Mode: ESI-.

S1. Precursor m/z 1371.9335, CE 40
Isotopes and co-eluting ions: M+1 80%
96.9683 6%; 152.9949 54% = C3H6O5P-; 227.2012 13% = C14H27O2-
253.2174 100% = C16H29O2-; 279.2341 9%; 281.2489 29% = C18H33O2-
389.2105 19%; 643.4352 23%; 671.4681 25%
1371.9325 91% = precursor
Annotation: Ion formula probably C75H137O17P2-. RT 532 s.

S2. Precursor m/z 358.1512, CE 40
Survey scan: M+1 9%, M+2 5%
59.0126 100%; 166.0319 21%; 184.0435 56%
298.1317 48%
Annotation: Reads as metal adduct ion. RT 543 s.

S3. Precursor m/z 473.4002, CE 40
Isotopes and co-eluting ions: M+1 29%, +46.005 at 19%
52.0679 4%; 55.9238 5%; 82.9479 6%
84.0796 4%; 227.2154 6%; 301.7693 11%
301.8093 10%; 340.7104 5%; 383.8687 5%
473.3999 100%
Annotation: Ion formula probably C31H53O3-. A better scan would help confirm this. RT 536 s.

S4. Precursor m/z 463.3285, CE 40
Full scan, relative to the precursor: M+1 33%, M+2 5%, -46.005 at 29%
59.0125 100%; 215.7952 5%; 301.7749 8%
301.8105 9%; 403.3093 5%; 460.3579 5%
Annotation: Ion formula probably C24H47O8-. A better scan would help confirm this. RT 540 s.

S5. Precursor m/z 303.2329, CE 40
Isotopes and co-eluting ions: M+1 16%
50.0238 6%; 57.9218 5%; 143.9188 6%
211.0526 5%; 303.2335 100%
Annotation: Ion formula probably C20H31O2-. May be an in-source fragment. RT 543 s.

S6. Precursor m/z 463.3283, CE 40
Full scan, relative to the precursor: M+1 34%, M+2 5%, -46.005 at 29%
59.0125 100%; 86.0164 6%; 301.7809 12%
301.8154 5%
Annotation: Ion formula probably C24H47O8-. A better scan would help confirm this. RT 535 s.

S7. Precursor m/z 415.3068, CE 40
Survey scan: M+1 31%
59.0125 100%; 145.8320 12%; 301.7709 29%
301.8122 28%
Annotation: Ion formula probably C23H43O6-. A better scan would help confirm this. RT 532 s.

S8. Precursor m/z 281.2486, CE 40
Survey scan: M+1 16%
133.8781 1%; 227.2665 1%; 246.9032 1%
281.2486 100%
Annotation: Ion formula probably C18H33O2-. May be an in-source fragment. RT 533 s.

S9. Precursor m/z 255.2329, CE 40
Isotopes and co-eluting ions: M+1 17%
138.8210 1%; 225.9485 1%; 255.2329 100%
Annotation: Ion formula probably C16H31O2-. A better scan would help confirm this. RT 536 s.

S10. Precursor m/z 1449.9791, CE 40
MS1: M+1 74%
152.9949 46% = C3H6O5P-; 253.2179 25% = C16H29O2-; 279.2330 48% = C18H31O2-
281.2491 18% = C18H33O2-; 301.7737 14%; 305.2488 12% = C20H33O2-
415.2247 8% = C21H36O6P-; 695.4650 17%; 697.4839 18%
1449.9749 100% = precursor
Annotation: Ion formula probably C81H143O17P2-. RT 534 s.

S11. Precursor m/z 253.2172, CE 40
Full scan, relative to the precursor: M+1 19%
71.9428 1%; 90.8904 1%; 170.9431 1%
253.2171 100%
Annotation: Ion formula probably C16H29O2-. A better scan would help confirm this. RT 537 s.

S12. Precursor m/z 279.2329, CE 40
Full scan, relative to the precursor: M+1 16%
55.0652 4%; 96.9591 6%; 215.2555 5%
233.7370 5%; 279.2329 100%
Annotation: Ion formula probably C18H31O2-. A better scan would help confirm this. RT 537 s.

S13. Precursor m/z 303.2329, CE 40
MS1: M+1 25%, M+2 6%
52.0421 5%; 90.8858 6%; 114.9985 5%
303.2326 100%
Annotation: Ion formula probably C20H31O2-. A better scan would help confirm this. RT 538 s.

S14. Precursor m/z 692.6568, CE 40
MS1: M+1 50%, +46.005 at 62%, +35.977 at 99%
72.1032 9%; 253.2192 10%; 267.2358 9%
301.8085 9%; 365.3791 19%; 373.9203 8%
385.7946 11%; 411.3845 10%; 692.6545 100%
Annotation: A weak lead: Cer 44:1;O3, C44H87NO4, [M-H]-. RT 539 s.

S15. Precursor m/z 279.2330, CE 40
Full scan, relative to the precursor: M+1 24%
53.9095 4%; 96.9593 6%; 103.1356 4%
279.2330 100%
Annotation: Ion formula probably C18H31O2-. RT 542 s.

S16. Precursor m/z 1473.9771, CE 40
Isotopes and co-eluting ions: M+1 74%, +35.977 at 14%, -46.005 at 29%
152.9949 42% = C3H6O5P-; 253.2168 35% = C16H29O2-; 279.2339 17%
280.2374 6%; 281.2485 39% = C18H33O2-; 305.2511 5%
389.2107 6% = C26H29O3-; 671.4678 10%; 745.4766 7%
1473.9717 100% = precursor
Annotation: Ion formula probably C83H143O17P2-. Likely class: Glycerophospholipids. RT 538 s.

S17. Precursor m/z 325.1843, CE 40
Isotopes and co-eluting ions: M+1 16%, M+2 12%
61.9871 5%; 167.9117 3%; 183.0109 33% = C8H7O3S-
184.0190 3%; 206.0930 2%; 301.7769 4%
325.1844 100% = precursor
Annotation: Composition C18H29O3S-; not identified further. Likely class: Benzene and substituted derivatives. A better scan would help confirm this. RT 539 s.

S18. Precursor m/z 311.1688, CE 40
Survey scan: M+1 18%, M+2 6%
75.0590 2%; 83.0830 2%; 108.8497 2%
183.0112 39% = C8H7O3S-; 183.9312 2%; 223.2059 3% = C15H27O- (loss of C2O2S)
301.8076 3%; 311.1687 100% = precursor
Annotation: Ion formula probably C17H27O3S-. RT 533 s.
Chance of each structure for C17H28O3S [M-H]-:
- 0.06 4-undecan-3-ylbenzenesulfonic acid, CCCCCCCCC(CC)c1ccc(S(=O)(=O)O)cc1
- 0.06 C11-LAS, CCCCCCC(CCCC)c1ccc(S(=O)(=O)O)cc1
- 0.06 4-undecan-2-ylbenzenesulfonic acid, CCCCCCCCCC(C)c1ccc(S(=O)(=O)O)cc1
- 0.03 4-undecan-4-ylbenzenesulfonic acid, CCCCCCCC(CCC)c1ccc(S(=O)(=O)O)cc1 (in silico)
- 0.03 4-undecan-6-ylbenzenesulfonic acid, CCCCCC(CCCCC)c1ccc(S(=O)(=O)O)cc1
- 0.76 none of these

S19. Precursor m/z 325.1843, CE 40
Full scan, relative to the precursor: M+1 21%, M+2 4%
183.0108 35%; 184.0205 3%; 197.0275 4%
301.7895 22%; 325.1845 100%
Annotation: Ion formula probably C18H29O3S-. RT 534 s.

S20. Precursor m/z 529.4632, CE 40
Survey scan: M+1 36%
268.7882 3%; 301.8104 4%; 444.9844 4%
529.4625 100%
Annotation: Ion formula probably C35H61O3-. A better scan would help confirm this. RT 538 s.

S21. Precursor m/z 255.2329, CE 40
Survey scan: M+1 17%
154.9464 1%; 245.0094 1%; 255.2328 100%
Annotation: Ion formula probably C16H31O2-. A better scan would help confirm this. RT 541 s.

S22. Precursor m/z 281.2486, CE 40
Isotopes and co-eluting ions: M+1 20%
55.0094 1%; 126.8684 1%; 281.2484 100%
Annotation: Ion formula probably C18H33O2-. A better scan would help confirm this. RT 538 s.

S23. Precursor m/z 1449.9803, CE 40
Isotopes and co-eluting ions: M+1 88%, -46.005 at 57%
152.9949 62% = C3H6O5P-; 253.2176 40% = C16H29O2-; 279.2334 25% = C18H31O2-
281.2486 60% = C18H33O2-; 389.2108 13% = C26H29O3-; 417.2411 12% = C21H38O6P-
671.4657 23%; 697.4828 12%; 721.4814 21%
1449.9781 100% = precursor
Annotation: Ion formula probably C81H143O17P2-. RT 543 s.

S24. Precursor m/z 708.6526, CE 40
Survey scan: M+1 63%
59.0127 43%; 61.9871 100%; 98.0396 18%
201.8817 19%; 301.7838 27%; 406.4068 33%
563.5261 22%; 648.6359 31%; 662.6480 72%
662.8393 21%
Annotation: Composition C44H86NO5-; not identified further. RT 536 s.

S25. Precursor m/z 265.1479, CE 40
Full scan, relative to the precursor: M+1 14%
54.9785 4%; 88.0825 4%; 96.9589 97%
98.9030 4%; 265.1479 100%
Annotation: Composition C12H25O4S-; not identified further. A better scan would help confirm this. RT 539 s.

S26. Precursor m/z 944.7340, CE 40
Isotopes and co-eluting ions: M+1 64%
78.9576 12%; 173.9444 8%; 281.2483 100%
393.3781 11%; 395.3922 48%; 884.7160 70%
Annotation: Likely formula C52H102NO8P ([M+HCOO]-, ion C53H103NO10P-). RT 540 s.

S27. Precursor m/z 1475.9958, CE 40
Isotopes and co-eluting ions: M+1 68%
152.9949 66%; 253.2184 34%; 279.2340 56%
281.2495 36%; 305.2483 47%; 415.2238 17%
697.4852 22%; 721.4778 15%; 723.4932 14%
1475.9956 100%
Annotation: Ion formula probably C83H143O17P2-. The selected precursor is its M+2 isotope peak. RT 543 s.

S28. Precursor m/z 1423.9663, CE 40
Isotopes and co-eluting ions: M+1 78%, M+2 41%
152.9949 67% = C3H6O5P-; 253.2173 75% = C16H29O2-; 277.2176 14% = C18H29O2-
279.2329 28% = C18H31O2-; 281.2487 62% = C18H33O2-; 389.2110 14% = C26H29O3-
671.4679 23%; 695.4657 24%; 697.4808 8%
1423.9636 100% = precursor
Annotation: Ion formula probably C79H141O17P2-. RT 539 s.

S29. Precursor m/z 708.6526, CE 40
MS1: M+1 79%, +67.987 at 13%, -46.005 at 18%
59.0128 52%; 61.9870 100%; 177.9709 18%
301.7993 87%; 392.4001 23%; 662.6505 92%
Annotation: Composition C44H86NO5-; not identified further. RT 541 s.

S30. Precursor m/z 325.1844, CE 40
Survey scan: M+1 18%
69.0032 2%; 96.9901 3%; 183.0113 39% = C8H7O3S-
197.0269 3% = C9H9O3S-; 301.7689 7%; 301.8104 13%
325.1844 100% = precursor
Annotation: Ion formula probably C18H29O3S-. Likely class: Benzene and substituted derivatives. RT 543 s.
Chance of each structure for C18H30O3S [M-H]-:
- 0.15 4-dodecan-3-ylbenzenesulfonic acid, CCCCCCCCCC(CC)c1ccc(S(=O)(=O)O)cc1
- 0.05 4-dodecan-4-ylbenzenesulfonic acid, CCCCCCCCC(CCC)c1ccc(S(=O)(=O)O)cc1
- 0.04 Dodecylbenzenesulfonic acid, CCCCCCCCCCCCc1ccc(S(=O)(=O)O)cc1
- 0.03 4-dodecan-6-ylbenzenesulfonic acid, CCCCCCC(CCCCC)c1ccc(S(=O)(=O)O)cc1
- 0.03 4-dodecan-5-ylbenzenesulfonic acid, CCCCCCCC(CCCC)c1ccc(S(=O)(=O)O)cc1
- 0.70 none of these

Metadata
Species: Homo sapiens; Rickettsia parkeri
Acquired on: Thermo Q Exactive HF hybrid Orbitrap
Study design: Human A549 lung cells were infected with the obligate intracellular bacterium Rickettsia parkeri or mock-infected, and analysed by metabolomics and lipidomics after 4 days. The aim was to find host metabolic pathways depleted in infected cells that match pathways predicted to be lost in Rickettsiaceae.
Treatment: Rickettsia parkeri infection
Strain: A549
Time: 4 days
Material: A549 cells
Study: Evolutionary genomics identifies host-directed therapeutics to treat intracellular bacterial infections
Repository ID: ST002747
